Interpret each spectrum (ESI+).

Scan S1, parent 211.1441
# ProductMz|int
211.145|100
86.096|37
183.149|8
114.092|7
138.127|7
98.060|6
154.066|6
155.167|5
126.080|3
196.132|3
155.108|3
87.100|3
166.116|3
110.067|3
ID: Candidate ion formulas, none certain: C11H19N2O2+ (44% of fragment height). Precursor loses CO to 183.149. Fragments with one fitting formula: 138.127 C9H16N+, 98.060 C5H8NO+, 86.096 C5H12N+. Commonly read as 86.096 (leucine or isoleucine immonium), though other structures fit. Elutes at 363 s.

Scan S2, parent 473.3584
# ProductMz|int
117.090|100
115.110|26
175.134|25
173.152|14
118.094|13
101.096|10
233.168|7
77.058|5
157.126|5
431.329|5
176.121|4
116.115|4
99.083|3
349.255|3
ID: Candidate ion formulas, none certain: C25H49N2O6+ (56% of fragment height). Fragments with one fitting formula: 101.096 C6H13O+. Elutes at 421 s.

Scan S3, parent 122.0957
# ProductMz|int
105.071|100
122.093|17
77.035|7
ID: The ion is C8H12N+. This scan alone may not settle the call. Elutes at 386 s.

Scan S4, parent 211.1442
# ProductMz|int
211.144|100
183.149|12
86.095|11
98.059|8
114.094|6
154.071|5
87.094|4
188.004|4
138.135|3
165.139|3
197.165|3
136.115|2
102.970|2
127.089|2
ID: [M+H]+ of C11H18N2O2; a weak lead is Cyclo(proline-leucine), CC(C)CC1NC(=O)C2CCCN2C1=O or something close to it. Likely class: Carboxylic acids and derivatives. Elutes at 386 s.
Peak assignments: 86.095 = C5H12N+; 98.059 = C5H8NO+; 165.139 = C10H17N2+ loss of CH2O2; 183.149 = C10H19N2O+ loss of CO; 211.144 = C11H19N2O2+ precursor
Chance of each structure for C11H18N2O2 [M+H]+: Cyclo(proline-leucine), CC(C)CC1NC(=O)C2CCCN2C1=O 0.43; CCCCC1NC(=O)C2CCCN2C1=O 0.05; something else 0.52

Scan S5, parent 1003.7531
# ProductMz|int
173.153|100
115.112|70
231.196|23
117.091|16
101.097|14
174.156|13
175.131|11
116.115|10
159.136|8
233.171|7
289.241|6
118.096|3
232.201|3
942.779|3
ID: Fragments with one fitting formula: 173.153 C10H21O2+, 115.112 C7H15O+. Elutes at 436 s.

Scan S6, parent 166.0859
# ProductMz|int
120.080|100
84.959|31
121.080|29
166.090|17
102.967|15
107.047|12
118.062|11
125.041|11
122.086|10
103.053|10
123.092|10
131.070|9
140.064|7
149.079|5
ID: Ion formula probably C9H12NO2+. Much of the strong signal is not assigned to this ion. Elutes at 367 s.

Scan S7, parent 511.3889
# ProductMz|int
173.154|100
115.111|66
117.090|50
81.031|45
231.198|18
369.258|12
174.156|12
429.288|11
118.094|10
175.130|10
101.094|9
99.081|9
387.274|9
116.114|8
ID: Fragments with one fitting formula: 173.154 C10H21O2+, 99.081 C6H11O+. Elutes at 435 s.

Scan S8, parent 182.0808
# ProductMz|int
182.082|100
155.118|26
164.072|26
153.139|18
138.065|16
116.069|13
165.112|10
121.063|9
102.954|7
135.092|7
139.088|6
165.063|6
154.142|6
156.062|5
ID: No confident match or formula. Elutes at 397 s.

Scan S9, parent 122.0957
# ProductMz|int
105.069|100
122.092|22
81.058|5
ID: Ion formula probably C8H12N+. This scan alone may not settle the call. Elutes at 377 s.
Peak assignments: 105.069 = C8H9+ loss of NH3

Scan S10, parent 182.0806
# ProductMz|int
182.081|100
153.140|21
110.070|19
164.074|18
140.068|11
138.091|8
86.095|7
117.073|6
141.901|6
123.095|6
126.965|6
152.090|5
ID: Ion formula probably C9H12NO3+. Elutes at 409 s.

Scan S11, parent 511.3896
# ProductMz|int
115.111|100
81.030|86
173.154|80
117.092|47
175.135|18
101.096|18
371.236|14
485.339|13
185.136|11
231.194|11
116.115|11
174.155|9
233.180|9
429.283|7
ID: Candidate ion formulas, none certain: C32H51N2O3+ (56% of fragment height). Fragments with one fitting formula: 173.154 C10H21O2+, 101.096 C6H13O+. Elutes at 434 s.

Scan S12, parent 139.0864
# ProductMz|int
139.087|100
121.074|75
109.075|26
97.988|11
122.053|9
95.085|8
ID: Precursor loses CH2O to 109.075. Fragments with one fitting formula: 95.085 C7H11+. Elutes at 369 s.

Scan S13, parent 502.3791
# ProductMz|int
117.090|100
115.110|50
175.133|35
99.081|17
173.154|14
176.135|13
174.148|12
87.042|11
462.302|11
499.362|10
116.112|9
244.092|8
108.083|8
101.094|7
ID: Fragments with one fitting formula: 99.081 C6H11O+. Elutes at 430 s.

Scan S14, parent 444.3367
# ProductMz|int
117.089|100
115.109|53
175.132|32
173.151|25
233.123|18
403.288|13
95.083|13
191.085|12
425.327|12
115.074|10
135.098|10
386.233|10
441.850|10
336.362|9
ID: No confident match or formula. Elutes at 404 s.

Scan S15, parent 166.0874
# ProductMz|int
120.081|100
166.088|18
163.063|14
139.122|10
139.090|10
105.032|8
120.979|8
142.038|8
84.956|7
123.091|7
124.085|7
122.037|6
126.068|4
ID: Ion formula probably C9H12NO2+. This scan alone may not settle the call. Elutes at 364 s.

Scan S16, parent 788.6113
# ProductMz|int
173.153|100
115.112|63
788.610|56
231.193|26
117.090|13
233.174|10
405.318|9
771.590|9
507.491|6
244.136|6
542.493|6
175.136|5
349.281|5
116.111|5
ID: Ion formula probably C40H86NO13+. This ion alone may not settle the call. Elutes at 376 s.
Peak assignments: 115.112 = C7H15O+; 117.090 = C6H13O2+; 173.153 = C10H21O2+; 231.193 = C13H27O3+; 233.174 = C12H25O4+; 405.318 = C22H45O6+; 788.610 = C40H86NO13+ precursor

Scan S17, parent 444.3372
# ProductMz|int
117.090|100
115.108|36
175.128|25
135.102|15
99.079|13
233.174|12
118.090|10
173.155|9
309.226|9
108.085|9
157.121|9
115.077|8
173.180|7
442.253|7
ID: Fragments with one fitting formula: 135.102 C6H15O3+. Elutes at 405 s.

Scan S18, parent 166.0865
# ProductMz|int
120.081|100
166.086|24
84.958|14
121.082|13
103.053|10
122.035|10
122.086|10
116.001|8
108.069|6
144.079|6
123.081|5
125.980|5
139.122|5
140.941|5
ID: Ion formula probably C9H12NO2+. This scan alone may not settle the call. Elutes at 360 s.

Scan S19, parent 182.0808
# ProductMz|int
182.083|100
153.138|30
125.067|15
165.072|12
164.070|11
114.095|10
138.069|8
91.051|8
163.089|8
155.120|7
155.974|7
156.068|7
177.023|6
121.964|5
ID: Precursor loses H2O to 164.070. Elutes at 360 s.

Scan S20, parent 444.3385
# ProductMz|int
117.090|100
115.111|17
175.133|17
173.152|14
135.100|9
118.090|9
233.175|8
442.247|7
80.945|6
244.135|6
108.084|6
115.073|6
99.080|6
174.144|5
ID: Fragments with one fitting formula: 135.100 C6H15O3+, 99.080 C6H11O+. Elutes at 406 s.

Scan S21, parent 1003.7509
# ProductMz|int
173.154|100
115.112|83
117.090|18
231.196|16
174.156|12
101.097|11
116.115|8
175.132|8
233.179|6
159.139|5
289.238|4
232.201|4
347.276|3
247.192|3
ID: Fragments with one fitting formula: 173.154 C10H21O2+, 115.112 C7H15O+. Elutes at 434 s.

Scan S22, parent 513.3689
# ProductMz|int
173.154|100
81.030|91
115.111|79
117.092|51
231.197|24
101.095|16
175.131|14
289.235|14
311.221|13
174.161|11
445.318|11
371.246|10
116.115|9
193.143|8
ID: Fragments with one fitting formula: 173.154 C10H21O2+. Elutes at 431 s.

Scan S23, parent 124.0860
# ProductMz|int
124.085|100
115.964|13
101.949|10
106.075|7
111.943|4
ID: Ion formula probably C6H10N3+. This scan alone may not settle the call. Elutes at 431 s.

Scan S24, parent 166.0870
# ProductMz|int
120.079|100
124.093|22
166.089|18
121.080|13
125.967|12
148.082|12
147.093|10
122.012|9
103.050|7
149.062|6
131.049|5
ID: Ion formula probably C9H12NO2+. This scan alone may not settle the call. Elutes at 409 s.

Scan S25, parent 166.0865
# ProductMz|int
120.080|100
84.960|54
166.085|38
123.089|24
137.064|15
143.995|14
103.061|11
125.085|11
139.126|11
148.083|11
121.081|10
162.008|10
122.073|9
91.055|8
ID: C9H12NO2+; most likely C9H11NO2 as [M+H]+. No structure assigned. Elutes at 368 s.

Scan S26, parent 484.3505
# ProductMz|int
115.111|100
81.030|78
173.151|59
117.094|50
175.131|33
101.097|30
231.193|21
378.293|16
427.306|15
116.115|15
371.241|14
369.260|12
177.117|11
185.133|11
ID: Fragments with one fitting formula: 101.097 C6H13O+. Elutes at 418 s.

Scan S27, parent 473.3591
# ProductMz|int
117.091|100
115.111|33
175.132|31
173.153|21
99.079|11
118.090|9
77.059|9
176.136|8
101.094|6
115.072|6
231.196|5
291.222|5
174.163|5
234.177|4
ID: Fragments with one fitting formula: 173.153 C10H21O2+, 117.091 C6H13O2+, 77.059 C3H9O2+. Elutes at 420 s.

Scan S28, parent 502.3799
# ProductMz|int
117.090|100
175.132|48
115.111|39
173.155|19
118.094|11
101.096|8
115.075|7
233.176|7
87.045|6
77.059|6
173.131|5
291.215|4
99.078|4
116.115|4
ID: Fragments with one fitting formula: 101.096 C6H13O+, 87.045 C4H7O2+, 77.059 C3H9O2+. Elutes at 433 s.

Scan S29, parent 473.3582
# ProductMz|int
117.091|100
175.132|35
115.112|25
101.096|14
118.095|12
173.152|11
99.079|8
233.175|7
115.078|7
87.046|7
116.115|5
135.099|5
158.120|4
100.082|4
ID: Fragments with one fitting formula: 115.112 C7H15O+, 101.096 C6H13O+. Elutes at 420 s.

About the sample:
Sample origin: Escherichia coli
Acquired on: maXis 4G
Sample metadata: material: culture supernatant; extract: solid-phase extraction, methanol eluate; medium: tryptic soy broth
Data set: AMG Bloom Attack
Accession: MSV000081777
